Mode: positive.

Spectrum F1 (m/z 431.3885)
109.073	6
137.094	17
151.040	5
151.076	33	C9H11O2+
165.091	100	C10H13O2+
166.093	14
199.110	4
203.184	5
Which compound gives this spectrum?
[M+H]+ of C29H50O2; probably alpha-Tocopherol, Cc1c(C)c2c(c(C)c1O)CCC(C)(CCCC(C)CCCC(C)CCCC(C)C)O2 or a near isomer. Class: Prenol lipids. A better scan would help confirm this. It comes off at 474 s.
Structure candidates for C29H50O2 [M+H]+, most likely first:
  alpha-Tocopherol, Cc1c(C)c2c(c(C)c1O)CCC(C)(CCCC(C)CCCC(C)CCCC(C)C)O2: 0.19
  none of these: 0.81

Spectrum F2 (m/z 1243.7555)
186.072	15
204.086	28	C8H14NO5+
366.139	100	C14H24NO10+
367.145	16
Identity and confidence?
Tentative composition C60H111N2O24+. A better scan would help confirm this. It comes off at 558 s.
Structure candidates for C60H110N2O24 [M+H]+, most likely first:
  GA1 t18:0/16:1, CCCCCCCCCC=CCCCCC(=O)NC(COC1OC(CO)C(OC2OC(CO)C(OC3OC(CO)C(O)C(OC4OC(CO)C(O)C(O)C4O)C3NC(C)=O)C(O)C2O)C(O)C1O)C(O)C(O)CCCCCCCCCCCCCC: 0.11
  Gb4Cer t18:0/16:1, CCCCCCC=CCCCCCCCC(=O)NC(COC1OC(CO)C(OC2OC(CO)C(OC3OC(CO)C(O)C(OC4OC(CO)C(O)C(O)C4NC(C)=O)C3O)C(O)C2O)C(O)C1O)C(O)C(O)CCCCCCCCCCCCCC: 0.07
  iGb4Cer t18:0/16:1, CCCCCCC=CCCCCCCCC(=O)NC(COC1OC(CO)C(OC2OC(CO)C(O)C(OC3OC(CO)C(O)C(OC4OC(CO)C(O)C(O)C4NC(C)=O)C3O)C2O)C(O)C1O)C(O)C(O)CCCCCCCCCCCCCC: 0.03
  none of these: 0.79

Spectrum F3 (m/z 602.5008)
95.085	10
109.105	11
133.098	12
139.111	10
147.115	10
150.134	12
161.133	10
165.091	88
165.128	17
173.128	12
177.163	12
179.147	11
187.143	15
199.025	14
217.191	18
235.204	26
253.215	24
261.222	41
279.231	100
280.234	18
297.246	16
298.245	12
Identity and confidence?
Small ions: 161.133 C12H17+, 95.085 C7H11+. It comes off at 454 s.

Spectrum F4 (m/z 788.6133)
86.098	5
87.041	10
132.103	8	C6H14NO2+
136.121	4
153.093	5
161.095	5	C11H13O+
175.141	4
184.076	100	C12H10NO+
185.082	16
186.089	5	C5H17NO4P+
188.158	7
191.127	9	C9H19O4+
205.146	8
206.147	5
219.157	5
233.175	6	C12H25O4+
315.184	4
337.315	4
443.251	4
613.431	6
613.851	5
647.434	4
What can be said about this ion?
Likely formula C44H86NO8P ([M+H]+, ion C44H87NO8P+). It comes off at 539 s.

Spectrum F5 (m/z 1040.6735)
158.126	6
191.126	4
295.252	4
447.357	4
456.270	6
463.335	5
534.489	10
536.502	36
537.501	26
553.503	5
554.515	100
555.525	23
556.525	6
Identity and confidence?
Tentative composition C52H98NO19+. Some main peaks are unassigned, so the spectrum may be mixed. It comes off at 556 s.

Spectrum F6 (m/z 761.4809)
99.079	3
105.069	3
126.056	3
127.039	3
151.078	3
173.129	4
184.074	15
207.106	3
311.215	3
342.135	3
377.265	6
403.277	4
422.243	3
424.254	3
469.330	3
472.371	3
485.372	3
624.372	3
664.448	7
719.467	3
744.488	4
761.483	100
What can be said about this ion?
Precursor loses C2H2O to 719.467. Small ions: 127.039 C6H7O3+, 105.069 C8H9+. It comes off at 476 s.

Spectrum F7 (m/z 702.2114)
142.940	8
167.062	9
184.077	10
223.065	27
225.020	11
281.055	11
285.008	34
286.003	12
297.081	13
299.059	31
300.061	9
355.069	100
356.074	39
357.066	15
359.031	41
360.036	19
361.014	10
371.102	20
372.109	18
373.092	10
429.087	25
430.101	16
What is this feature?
Reads as siloxane background ion. It comes off at 583 s.

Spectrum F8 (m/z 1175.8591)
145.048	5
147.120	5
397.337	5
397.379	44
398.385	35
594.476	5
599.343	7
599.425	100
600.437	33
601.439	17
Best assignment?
Tentative composition C70H120NaO12+. Some main peaks are unassigned, so the spectrum may be mixed. It comes off at 570 s.

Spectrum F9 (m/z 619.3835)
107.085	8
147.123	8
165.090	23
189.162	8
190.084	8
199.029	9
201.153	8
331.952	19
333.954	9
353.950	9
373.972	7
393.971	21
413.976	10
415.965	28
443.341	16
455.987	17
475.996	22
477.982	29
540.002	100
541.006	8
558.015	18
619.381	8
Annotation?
Tentative composition C35H55O9+. A better scan would help confirm this. Some main peaks are unassigned, so the spectrum may be mixed. It comes off at 456 s.

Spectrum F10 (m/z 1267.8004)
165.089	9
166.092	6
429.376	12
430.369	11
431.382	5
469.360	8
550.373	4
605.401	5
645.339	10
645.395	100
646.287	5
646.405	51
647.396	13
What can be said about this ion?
Tentative composition C70H116NaO18+. Some main peaks are unassigned, so the spectrum may be mixed. It comes off at 450 s.

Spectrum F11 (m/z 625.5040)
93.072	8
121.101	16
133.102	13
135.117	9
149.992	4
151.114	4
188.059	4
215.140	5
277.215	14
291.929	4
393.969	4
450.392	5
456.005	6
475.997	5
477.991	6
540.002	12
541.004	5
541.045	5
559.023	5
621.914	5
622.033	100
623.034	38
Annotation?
Tentative composition C37H69O7+. Another ion of the same compound would help confirm this. Some main peaks are unassigned, so the spectrum may be mixed. It comes off at 531 s.

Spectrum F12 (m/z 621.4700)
279.230	5	C16H32NaO2+
307.227	10	C19H31O3+
308.226	4
337.234	86	C18H34NaO4+
338.234	12
351.955	3
353.954	4
393.971	12
413.983	9
415.979	5
457.977	4
475.999	5
477.988	12
478.991	6
540.004	31
541.004	9
558.015	8
621.471	100	precursor
Identity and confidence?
Tentative composition C35H66NaO7+. It comes off at 502 s.

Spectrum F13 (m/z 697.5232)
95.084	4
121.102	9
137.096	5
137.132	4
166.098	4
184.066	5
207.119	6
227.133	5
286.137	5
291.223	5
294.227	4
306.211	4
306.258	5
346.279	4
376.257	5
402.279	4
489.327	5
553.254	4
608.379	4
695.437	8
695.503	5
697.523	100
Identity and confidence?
Tentative composition C37H75N2NaO6P+. Another ion of the same compound would help confirm this. It comes off at 448 s.

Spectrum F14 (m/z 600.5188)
81.071	17
95.087	19
97.102	15	C7H13+
107.086	13	C8H11+
109.106	25
123.115	25
133.101	27	C10H13+
135.115	31
147.116	20	C11H15+
149.134	18
151.111	13
153.127	14	C10H17O+
165.128	14
175.149	17
179.144	20	C12H19O+
217.196	73	C16H25+
218.199	19
235.205	100	C16H27O+
253.215	34	C16H29O2+
263.233	14
281.243	17
285.237	17
Identity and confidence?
Tentative composition C35H70NO6+. Another ion of the same compound would help confirm this. It comes off at 562 s.

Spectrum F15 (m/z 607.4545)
95.086	3	C7H11+
165.093	41
166.095	4
293.220	3
294.216	4
337.237	74	C20H33O4+
338.235	13
607.456	100	precursor
Identity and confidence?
Tentative composition C34H64NaO7+. A better scan would help confirm this. It comes off at 456 s.

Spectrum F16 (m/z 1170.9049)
180.085	7
397.382	100	C29H49+
398.384	30
599.427	13
600.433	4
Annotation?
Tentative composition C70H124NO12+. Another ion of the same compound would help confirm this. It comes off at 570 s.

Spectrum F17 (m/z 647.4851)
333.246	15
337.235	100	C18H34NaO4+
338.239	22
647.488	16	precursor
Which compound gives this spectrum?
Likely formula C37H68O7 ([M+Na]+, ion C37H68NaO7+). Another ion of the same compound would help confirm this. It comes off at 523 s.

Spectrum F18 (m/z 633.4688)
319.229	11
337.186	6
337.234	100	C18H34NaO4+
338.241	19
633.469	12	precursor
What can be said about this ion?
Tentative composition C36H66NaO7+. A better scan would help confirm this. It comes off at 478 s.

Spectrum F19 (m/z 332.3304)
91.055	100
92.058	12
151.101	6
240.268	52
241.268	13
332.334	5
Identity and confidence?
Composition C23H42N+; not identified further. A better scan would help confirm this. It comes off at 574 s.

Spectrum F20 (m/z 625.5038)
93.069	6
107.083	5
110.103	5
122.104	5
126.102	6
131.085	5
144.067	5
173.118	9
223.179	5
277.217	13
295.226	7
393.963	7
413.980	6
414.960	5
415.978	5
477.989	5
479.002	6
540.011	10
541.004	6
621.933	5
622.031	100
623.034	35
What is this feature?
Tentative composition C37H69O7+. Some main peaks are unassigned, so the spectrum may be mixed. It comes off at 532 s.

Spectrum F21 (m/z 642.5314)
95.089	9
107.088	8
109.098	16
123.119	7
133.103	10
135.110	7
137.133	12	C10H17+
139.107	8
147.118	17
155.107	11	C9H15O2+
161.135	9
165.124	13
173.132	8	C13H17+
179.144	10	C12H19O+
201.166	8
237.189	9
243.212	19	C18H27+
261.222	39	C18H29O+
262.227	9
279.232	100	C18H31O2+
280.236	16
297.241	14
Identity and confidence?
Likely formula C37H68O7 ([M+NH4]+, ion C37H72NO7+). A better scan would help confirm this. It comes off at 523 s.

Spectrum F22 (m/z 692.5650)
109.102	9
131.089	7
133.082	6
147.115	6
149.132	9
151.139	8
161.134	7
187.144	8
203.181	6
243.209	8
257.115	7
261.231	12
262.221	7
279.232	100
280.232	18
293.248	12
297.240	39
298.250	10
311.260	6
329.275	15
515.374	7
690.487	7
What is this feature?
Small ions: 149.132 C11H17+, 109.102 C8H13+. It comes off at 452 s.

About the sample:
Source: Mus musculus
Instrument: maXis
Study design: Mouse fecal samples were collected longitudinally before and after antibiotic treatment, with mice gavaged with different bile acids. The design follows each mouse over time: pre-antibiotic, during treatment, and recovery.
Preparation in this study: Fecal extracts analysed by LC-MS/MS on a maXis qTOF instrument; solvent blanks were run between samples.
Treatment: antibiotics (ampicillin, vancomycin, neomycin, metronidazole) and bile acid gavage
Material: feces
Method: maXis qTOF, LC-MS/MS
Time: 48 hours
Data set: Antibiotic Mice Gavage Fecal Longitudinal Study
